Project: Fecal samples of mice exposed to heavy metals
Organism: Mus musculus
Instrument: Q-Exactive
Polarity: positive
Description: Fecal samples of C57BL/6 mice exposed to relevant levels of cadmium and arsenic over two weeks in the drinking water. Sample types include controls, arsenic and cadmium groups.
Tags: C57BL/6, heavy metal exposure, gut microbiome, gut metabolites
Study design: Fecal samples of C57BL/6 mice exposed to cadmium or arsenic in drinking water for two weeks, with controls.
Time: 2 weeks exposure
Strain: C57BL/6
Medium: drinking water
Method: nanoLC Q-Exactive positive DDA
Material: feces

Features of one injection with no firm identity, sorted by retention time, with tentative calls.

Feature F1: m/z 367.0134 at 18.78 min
large [above 25% of base peak]: 287.0561 [C15H11O6+], 349.0020 [C15H9O8S+] | small [below 25%]: 81.0709, 83.0864, 95.0863, 97.1020, 109.1019, 123.1172, 225.1496, 367.0126 [precursor]
Ion formula probably C15H11O9S+.

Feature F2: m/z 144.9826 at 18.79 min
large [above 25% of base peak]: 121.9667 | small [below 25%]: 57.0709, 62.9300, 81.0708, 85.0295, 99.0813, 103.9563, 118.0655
Reads as inorganic or metal-containing ion. This scan alone may not settle the call.

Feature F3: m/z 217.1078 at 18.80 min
large [above 25% of base peak]: 111.0447 [C6H7O2+], 155.0707 [C8H11O3+], 173.0816 [C8H13O4+], 217.1069 [precursor] | small [below 25%]: 69.0711 [C5H9+], 89.0606 [C4H9O2+], 101.0608 [C5H9O2+], 111.1180 [C8H15+], 129.0555 [C6H9O3+], 199.0979 [C10H15O4+]
Tentatively Lactone G (AA-DEG), O=C1CCCCC(=O)OCCOCCO1 (C10H16O5, [M+H]+).
Chance of each structure for C10H16O5 [M+H]+: Lactone G (AA-DEG), O=C1CCCCC(=O)OCCOCCO1: 0.61 | something else: 0.39

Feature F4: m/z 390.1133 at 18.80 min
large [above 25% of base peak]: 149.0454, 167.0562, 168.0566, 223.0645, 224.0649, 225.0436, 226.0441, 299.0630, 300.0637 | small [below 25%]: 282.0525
Reads as siloxane background ion.

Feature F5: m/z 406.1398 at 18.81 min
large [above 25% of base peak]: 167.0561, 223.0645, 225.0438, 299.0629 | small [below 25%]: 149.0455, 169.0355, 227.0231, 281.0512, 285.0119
Reads as siloxane background ion.

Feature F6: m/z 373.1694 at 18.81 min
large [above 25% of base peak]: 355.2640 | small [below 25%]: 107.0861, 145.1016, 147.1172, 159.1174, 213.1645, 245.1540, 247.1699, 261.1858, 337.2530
Low-mass fragments fit 159.1174 C12H15+, 147.1172 C11H15+, 145.1016 C11H13+, 107.0861 C8H11+.

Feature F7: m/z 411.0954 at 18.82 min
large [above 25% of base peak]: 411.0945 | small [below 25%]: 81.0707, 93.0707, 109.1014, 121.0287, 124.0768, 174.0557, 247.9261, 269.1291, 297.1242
Low-mass fragments fit 124.0768 C7H10NO+, 109.1014 C8H13+, 93.0707 C7H9+, 81.0707 C6H9+.

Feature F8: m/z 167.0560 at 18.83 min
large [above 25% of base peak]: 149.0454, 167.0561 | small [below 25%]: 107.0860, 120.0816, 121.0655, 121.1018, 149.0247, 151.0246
Reads as siloxane background ion.

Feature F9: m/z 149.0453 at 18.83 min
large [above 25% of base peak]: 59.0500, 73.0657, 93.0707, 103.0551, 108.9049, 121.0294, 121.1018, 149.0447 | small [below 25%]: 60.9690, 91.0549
Low-mass fragments fit 73.0657 C4H9O+, 59.0500 C3H7O+.

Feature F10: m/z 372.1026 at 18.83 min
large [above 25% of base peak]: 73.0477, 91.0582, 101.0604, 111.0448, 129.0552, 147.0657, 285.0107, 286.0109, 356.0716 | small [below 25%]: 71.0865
Reads as metal adduct ion. This scan alone may not settle the call.

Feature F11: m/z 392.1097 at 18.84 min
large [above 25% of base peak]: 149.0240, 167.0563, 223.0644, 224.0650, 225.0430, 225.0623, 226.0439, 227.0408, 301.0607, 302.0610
Not annotated.

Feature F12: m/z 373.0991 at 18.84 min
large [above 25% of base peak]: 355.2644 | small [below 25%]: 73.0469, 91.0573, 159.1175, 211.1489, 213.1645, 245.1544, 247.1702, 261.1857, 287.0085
Reads as siloxane background ion. This scan alone may not settle the call.

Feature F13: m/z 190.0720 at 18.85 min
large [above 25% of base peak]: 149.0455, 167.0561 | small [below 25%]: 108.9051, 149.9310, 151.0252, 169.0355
Reads as siloxane background ion.

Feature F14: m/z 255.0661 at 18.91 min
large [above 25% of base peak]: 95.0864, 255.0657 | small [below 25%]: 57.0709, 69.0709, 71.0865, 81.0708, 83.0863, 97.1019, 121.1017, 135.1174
Low-mass fragments fit 71.0865 C5H11+, 69.0709 C5H9+, 57.0709 C4H9+.

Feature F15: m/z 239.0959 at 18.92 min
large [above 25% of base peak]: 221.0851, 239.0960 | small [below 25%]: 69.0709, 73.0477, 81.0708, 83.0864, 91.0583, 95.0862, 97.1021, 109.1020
Likely magnesium adduct ion: MgC11H19O2S+.
